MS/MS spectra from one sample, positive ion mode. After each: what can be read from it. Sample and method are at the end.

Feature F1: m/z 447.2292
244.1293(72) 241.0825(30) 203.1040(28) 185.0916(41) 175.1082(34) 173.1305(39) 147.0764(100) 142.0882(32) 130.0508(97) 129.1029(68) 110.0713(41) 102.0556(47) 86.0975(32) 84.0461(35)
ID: Fragments with one fitting formula: 147.0764 C5H11N2O3+, 130.0508 C5H8NO3+, 129.1029 C6H13N2O+, 110.0713 C5H8N3+, 102.0556 C4H8NO2+, 86.0975 C5H12N+. tR 2.4 min.

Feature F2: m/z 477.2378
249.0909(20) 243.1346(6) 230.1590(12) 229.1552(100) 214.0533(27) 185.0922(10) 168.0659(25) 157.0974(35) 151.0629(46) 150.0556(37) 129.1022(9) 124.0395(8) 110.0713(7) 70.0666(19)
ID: Likely formula C20H36N4O7S ([M+H]+, ion C20H37N4O7S+). tR 2.4 min.
Peaks:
m/z 243.1346 C11H19N2O4+
m/z 229.1552 C11H21N2O3+
m/z 185.0922 C8H13N2O3+
m/z 168.0659 C8H10NO3+
m/z 157.0974 C7H13N2O2+
m/z 151.0629 C6H7N4O+
m/z 150.0556 C8H8NO2+
m/z 129.1022 C6H13N2O+
m/z 124.0395 C6H6NO2+
m/z 110.0713 C5H8N3+
Candidates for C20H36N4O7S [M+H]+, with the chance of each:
CCC(C)C(NC(=O)C1CCCN1C(=O)C(CCS(C)=O)NC(=O)C(N)C(C)O)C(=O)O (in silico) 8%
CC(C)CC(NC(=O)C1CCCN1C(=O)C(CCS(C)=O)NC(=O)C(N)C(C)O)C(=O)O (in silico) 3%
not listed 89%

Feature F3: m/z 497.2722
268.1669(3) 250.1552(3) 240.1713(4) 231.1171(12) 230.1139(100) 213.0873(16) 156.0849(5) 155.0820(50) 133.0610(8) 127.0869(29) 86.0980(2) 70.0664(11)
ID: Tentatively CCC(C)C(NC(=O)C1CCCN1C(=O)CN)C(=O)N1CCCC1C(=O)NC(CC(N)=O)C(=O)O or a related isomer (C22H36N6O7, [M+H]+). tR 2.4 min.
Peaks:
m/z 230.1139 C9H16N3O4+
m/z 213.0873 C9H13N2O4+
m/z 155.0820 C7H11N2O2+
m/z 133.0610 C4H9N2O3+
m/z 127.0869 C6H11N2O+
Candidates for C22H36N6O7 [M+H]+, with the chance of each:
CCC(C)C(NC(=O)C1CCCN1C(=O)CN)C(=O)N1CCCC1C(=O)NC(CC(N)=O)C(=O)O 30%
CC(C)CC(NC(=O)C1CCCN1C(=O)CN)C(=O)N1CCCC1C(=O)NC(CC(N)=O)C(=O)O (in silico) 10%
not listed 60%

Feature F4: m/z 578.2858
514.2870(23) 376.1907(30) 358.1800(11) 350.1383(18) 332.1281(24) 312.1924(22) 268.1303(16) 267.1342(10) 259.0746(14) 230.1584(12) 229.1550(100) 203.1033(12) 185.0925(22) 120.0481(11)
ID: Likely formula C24H43N5O9S ([M+H]+, ion C24H44N5O9S+). tR 2.5 min.
Peaks:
m/z 514.2870 C23H40N5O8+
m/z 376.1907 C16H30N3O5S+
m/z 358.1800 C16H28N3O4S+
m/z 350.1383 C13H24N3O6S+
m/z 332.1281 C13H22N3O5S+
m/z 312.1924 C15H26N3O4+
m/z 268.1303 C12H18N3O4+
m/z 267.1342 C13H19N2O4+
m/z 229.1550 C11H21N2O3+
m/z 203.1033 C8H15N2O4+
m/z 185.0925 C8H13N2O3+
m/z 120.0481 C4H10NOS+

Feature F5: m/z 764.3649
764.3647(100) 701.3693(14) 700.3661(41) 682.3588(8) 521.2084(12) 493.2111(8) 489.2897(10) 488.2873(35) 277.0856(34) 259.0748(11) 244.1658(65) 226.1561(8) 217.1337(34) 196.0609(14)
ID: Likely formula C35H53N7O10S ([M+H]+, ion C35H54N7O10S+). Class: Polypeptides. tR 2.5 min.
Peaks:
m/z 764.3647 C35H54N7O10S+ precursor
m/z 700.3661 C34H50N7O9+
m/z 521.2084 C24H33N4O7S+
m/z 244.1658 C11H22N3O3+
m/z 226.1561 C11H20N3O2+
m/z 217.1337 C13H17N2O+
Candidates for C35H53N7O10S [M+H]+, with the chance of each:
CS(=O)CCC(NC(=O)C(N)CCC(=O)O)C(=O)N1CCCC1C(=O)NC(Cc1ccccc1)C(=O)N1CCCC1C(=O)NC(CCCCN)C(=O)O (in silico) 23%
not listed 77%

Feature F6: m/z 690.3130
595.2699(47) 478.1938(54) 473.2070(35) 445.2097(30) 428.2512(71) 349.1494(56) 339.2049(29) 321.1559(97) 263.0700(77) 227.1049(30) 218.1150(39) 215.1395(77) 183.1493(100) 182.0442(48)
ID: Likely formula C28H47N7O11S ([M+H]+, ion C28H48N7O11S+). This scan alone may not settle the call. tR 2.5 min.
Peaks:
m/z 595.2699 C27H41N5O8S+•
m/z 339.2049 C16H27N4O4+
m/z 227.1049 C11H11N6+
m/z 215.1395 C10H19N2O3+
m/z 183.1493 C10H19N2O+
m/z 182.0442 C6H6N4O3+•

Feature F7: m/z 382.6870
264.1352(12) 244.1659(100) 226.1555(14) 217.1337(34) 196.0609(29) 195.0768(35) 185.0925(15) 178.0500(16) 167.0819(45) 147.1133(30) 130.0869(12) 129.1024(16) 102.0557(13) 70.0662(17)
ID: Fragments with one fitting formula: 147.1133 C6H15N2O2+, 130.0869 C6H12NO2+, 102.0557 C4H8NO2+. tR 2.5 min.

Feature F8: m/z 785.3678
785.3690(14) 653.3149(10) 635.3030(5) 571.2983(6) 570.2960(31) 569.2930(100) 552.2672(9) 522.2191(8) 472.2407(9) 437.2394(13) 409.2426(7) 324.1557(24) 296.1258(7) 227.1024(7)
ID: Tentative composition C33H53N8O14+. tR 2.5 min.
Peaks:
m/z 785.3690 C33H53N8O14+ precursor
m/z 409.2426 C15H33N6O7+
m/z 324.1557 C15H22N3O5+

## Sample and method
Source: Escherichia coli
MS platform: impact HD
Extract: methanol-water (4:1)
Dataset: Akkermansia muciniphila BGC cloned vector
Keywords: Gut microbiome, Akkermansia muciniphila
